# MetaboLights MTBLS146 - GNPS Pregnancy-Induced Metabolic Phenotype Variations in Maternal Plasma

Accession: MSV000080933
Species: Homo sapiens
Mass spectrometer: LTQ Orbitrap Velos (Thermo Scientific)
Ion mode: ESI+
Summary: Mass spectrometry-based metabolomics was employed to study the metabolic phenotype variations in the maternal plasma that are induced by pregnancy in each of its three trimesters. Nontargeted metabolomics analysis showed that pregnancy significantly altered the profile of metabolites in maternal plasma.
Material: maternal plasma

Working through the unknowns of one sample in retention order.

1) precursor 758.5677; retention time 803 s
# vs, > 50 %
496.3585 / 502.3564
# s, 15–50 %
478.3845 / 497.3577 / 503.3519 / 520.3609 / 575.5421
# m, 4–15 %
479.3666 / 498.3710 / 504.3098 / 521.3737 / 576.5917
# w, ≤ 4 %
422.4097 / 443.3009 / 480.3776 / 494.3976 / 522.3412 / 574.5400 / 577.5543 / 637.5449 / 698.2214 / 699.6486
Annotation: Tentatively the lipid PC 34:2 (C42H80NO8P, [M+H]+).
Peak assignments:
575.5421 C38H71O3+
504.3098 C25H47NO7P+
503.3519 C27H52O6P+
498.3710 C28H53NO4P+
497.3577 C25H54O7P+
479.3666 C29H52O3P+

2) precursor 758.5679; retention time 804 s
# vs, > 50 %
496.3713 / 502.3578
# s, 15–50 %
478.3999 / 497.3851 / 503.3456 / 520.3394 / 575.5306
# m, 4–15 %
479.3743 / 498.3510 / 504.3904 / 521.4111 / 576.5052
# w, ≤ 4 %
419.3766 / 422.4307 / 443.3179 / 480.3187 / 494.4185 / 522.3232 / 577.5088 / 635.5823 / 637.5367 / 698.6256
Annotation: Tentatively the lipid PC 34:2 (C42H80NO8P, [M+H]+). This scan alone may not settle the call.
Peak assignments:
521.4111 C32H58O3P+
520.3394 C26H51NO7P+
498.3510 C24H53NO7P+
496.3713 C25H55NO6P+
479.3743 C29H51O5+
478.3999 C26H57NO4P+

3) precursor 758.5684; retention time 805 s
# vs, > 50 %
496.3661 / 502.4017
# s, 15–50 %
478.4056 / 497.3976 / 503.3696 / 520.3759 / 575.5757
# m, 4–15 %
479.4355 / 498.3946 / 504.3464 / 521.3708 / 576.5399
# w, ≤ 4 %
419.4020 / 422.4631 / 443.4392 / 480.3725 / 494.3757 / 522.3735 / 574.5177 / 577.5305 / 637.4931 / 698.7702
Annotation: Tentative composition C42H81NO8P+. Class: Glycerophospholipids. This scan alone may not settle the call.
Peak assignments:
575.5757 C39H75O2+
520.3759 C27H55NO6P+
504.3464 C26H51NO6P+
502.4017 C28H57NO4P+
498.3946 C25H57NO6P+
497.3976 C26H58O6P+

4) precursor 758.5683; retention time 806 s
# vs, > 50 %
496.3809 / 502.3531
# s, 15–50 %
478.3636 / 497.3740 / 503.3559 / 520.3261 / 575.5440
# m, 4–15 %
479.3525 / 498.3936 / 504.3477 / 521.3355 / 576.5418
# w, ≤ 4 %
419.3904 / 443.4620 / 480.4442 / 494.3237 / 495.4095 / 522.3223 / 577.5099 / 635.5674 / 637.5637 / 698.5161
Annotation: Tentative composition C42H81NO8P+. Class: Glycerophospholipids. This scan alone may not settle the call.
Peak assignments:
575.5440 C38H71O3+
504.3477 C26H51NO6P+
502.3531 C23H53NO8P+
498.3936 C25H57NO6P+
497.3740 C29H54O4P+
478.3636 C25H53NO5P+

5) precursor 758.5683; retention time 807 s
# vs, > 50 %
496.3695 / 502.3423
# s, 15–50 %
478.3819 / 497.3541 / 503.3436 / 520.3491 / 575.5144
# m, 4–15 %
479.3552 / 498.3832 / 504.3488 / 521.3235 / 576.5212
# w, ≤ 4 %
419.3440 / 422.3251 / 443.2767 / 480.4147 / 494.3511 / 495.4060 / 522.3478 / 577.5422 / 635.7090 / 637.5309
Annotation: Tentative composition C42H81NO8P+.
Peak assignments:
521.3235 C26H50O8P+

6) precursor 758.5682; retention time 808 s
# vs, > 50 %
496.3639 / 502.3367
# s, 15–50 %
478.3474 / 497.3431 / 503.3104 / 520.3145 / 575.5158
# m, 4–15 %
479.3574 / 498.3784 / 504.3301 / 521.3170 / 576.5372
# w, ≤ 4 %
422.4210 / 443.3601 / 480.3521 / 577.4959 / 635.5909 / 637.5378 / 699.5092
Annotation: Tentative composition C42H81NO8P+. This scan alone may not settle the call.

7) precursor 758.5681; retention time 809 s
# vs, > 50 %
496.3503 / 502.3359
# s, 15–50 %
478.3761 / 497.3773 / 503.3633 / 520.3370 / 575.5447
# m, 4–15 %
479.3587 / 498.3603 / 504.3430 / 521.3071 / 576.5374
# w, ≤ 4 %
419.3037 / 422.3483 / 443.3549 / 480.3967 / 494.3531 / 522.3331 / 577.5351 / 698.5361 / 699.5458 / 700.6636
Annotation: Tentative composition C42H81NO8P+. This scan alone may not settle the call.
Peak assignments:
576.5374 C37H70NO3+
575.5447 C38H71O3+
520.3370 C26H51NO7P+
498.3603 C24H53NO7P+
497.3773 C29H54O4P+

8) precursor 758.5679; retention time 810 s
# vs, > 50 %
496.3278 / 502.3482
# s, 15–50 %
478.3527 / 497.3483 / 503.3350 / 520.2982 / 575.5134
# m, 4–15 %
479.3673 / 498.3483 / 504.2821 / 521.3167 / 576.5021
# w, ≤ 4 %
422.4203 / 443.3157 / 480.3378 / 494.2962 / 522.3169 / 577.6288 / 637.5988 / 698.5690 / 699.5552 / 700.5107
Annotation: Tentative composition C42H81NO8P+. This scan alone may not settle the call.
Peak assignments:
576.5021 C36H66NO4+
502.3482 C23H53NO8P+
479.3673 C29H52O3P+
478.3527 C28H48NO5+

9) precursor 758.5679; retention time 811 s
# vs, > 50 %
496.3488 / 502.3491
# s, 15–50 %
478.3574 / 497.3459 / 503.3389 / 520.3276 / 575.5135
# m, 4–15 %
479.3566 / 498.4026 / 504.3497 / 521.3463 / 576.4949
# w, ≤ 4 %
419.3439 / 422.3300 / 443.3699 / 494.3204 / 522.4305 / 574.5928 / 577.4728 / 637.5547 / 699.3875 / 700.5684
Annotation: Tentative composition C42H81NO8P+. This scan alone may not settle the call.
Peak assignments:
502.3491 C23H53NO8P+
498.4026 C29H57NO3P+

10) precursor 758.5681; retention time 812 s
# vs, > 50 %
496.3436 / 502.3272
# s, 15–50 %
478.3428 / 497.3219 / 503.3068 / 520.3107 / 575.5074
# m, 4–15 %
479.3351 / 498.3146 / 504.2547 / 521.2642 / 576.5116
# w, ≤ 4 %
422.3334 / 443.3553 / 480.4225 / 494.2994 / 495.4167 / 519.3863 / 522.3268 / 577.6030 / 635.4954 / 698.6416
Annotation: Tentative composition C42H81NO8P+. This scan alone may not settle the call.
Peak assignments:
575.5074 C37H67O4+
502.3272 C26H49NO6P+
498.3146 C23H49NO8P+
497.3219 C24H50O8P+
496.3436 C24H51NO7P+

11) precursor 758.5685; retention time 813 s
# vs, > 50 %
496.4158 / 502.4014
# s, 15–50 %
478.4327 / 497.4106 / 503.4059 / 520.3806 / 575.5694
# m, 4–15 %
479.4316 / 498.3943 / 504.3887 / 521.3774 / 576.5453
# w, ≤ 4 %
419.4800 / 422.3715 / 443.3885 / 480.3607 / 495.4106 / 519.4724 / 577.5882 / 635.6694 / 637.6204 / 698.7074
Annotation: Tentative composition C42H81NO8P+. This scan alone may not settle the call.
Peak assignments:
502.4014 C28H57NO4P+
498.3943 C25H57NO6P+
497.4106 C30H58O3P+
496.4158 C26H59NO5P+

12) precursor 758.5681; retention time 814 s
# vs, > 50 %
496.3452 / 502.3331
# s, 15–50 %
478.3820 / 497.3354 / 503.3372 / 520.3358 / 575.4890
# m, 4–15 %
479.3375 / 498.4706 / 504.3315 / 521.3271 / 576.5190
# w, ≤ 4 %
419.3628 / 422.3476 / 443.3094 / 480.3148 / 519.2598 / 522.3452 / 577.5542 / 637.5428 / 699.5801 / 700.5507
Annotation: Tentative composition C42H81NO8P+. This scan alone may not settle the call.

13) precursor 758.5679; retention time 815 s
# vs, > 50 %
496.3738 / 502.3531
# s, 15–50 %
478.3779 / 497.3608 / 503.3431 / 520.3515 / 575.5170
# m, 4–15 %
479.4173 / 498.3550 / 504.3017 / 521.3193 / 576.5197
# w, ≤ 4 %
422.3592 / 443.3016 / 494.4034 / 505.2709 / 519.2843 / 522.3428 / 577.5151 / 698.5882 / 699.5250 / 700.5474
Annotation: Tentatively the lipid PC 34:2 (C42H80NO8P, [M+H]+). This scan alone may not settle the call.
Peak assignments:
521.3193 C26H50O8P+
502.3531 C23H53NO8P+
498.3550 C24H53NO7P+
497.3608 C25H54O7P+
496.3738 C25H55NO6P+

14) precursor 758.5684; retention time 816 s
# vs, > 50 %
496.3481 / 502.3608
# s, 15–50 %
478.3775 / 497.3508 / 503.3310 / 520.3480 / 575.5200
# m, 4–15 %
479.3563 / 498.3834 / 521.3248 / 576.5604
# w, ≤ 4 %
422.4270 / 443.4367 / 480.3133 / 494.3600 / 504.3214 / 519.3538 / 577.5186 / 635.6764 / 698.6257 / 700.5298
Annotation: Tentative composition C42H81NO8P+. This scan alone may not settle the call.
Peak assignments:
521.3248 C26H50O8P+
502.3608 C27H53NO5P+

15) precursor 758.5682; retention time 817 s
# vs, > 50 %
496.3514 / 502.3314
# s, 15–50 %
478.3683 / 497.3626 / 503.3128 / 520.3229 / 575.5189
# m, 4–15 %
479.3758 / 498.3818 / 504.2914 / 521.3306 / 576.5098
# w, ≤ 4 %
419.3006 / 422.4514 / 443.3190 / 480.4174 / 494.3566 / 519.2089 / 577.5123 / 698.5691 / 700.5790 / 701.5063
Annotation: Tentative composition C42H81NO8P+. This scan alone may not settle the call.
Peak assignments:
503.3128 C26H48O7P+
502.3314 C26H49NO6P+
497.3626 C25H54O7P+
479.3758 C29H51O5+
478.3683 C25H53NO5P+

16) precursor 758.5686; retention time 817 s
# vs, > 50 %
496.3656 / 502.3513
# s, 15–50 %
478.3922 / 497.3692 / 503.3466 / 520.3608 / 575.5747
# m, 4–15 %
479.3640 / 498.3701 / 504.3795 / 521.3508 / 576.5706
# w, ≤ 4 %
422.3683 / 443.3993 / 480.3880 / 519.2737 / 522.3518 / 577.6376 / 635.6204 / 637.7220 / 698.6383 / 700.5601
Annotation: Tentative composition C42H81NO8P+. This scan alone may not settle the call.
Peak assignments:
576.5706 C38H74NO2+
575.5747 C39H75O2+
504.3795 C27H55NO5P+
503.3466 C27H52O6P+
502.3513 C23H53NO8P+
479.3640 C29H52O3P+
478.3922 C29H52NO4+

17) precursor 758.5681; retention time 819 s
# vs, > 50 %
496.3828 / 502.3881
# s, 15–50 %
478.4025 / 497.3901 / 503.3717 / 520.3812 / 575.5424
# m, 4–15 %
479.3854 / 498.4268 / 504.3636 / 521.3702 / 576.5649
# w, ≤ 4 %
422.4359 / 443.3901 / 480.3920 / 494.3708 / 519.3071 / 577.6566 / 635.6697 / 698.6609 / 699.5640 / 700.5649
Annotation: Tentative composition C42H81NO8P+. This scan alone may not settle the call.

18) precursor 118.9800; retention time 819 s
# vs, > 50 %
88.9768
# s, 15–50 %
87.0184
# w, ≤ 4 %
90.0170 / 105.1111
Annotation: Reads as inorganic or metal-containing ion. This scan alone may not settle the call.

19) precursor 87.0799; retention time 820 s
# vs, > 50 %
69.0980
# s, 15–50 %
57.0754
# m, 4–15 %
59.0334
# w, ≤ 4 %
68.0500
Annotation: Tentative composition C5H11O+. This scan alone may not settle the call. Much of the strong signal is not assigned to this ion.

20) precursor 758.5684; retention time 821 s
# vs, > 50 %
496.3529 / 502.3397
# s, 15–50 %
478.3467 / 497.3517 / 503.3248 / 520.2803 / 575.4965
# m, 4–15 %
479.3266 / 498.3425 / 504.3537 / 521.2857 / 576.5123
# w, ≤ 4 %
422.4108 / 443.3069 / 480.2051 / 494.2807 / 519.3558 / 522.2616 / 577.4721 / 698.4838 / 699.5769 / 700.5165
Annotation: Tentative composition C42H81NO8P+. This scan alone may not settle the call.

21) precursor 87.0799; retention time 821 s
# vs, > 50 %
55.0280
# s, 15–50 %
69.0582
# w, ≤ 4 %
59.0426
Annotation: Tentative composition C5H11O+. This scan alone may not settle the call. Much of the strong signal is not assigned to this ion.

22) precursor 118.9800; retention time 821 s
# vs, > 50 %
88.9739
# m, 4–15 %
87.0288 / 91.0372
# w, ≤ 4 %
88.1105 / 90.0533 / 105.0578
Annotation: Reads as inorganic or metal-containing ion. This scan alone may not settle the call.
